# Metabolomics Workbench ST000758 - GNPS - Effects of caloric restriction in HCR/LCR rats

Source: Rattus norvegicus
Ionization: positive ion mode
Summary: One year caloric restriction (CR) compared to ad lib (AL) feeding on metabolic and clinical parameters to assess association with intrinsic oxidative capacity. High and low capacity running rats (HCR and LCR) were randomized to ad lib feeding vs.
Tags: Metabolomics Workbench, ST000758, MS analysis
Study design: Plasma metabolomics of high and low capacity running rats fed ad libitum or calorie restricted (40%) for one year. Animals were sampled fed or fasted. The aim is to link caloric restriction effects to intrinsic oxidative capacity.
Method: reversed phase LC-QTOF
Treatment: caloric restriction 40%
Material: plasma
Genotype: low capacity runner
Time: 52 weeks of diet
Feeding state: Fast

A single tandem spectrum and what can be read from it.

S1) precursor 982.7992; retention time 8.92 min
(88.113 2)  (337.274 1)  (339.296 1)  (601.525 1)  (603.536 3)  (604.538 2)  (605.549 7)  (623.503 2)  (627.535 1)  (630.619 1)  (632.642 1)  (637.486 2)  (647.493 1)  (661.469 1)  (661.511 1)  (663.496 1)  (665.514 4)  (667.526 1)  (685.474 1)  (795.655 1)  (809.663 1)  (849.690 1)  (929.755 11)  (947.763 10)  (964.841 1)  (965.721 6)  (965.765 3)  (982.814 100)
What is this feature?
Mass differences fit H2O + NH3 to 947.763. Small ions: 88.113 C5H14N+. No confident formula. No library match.
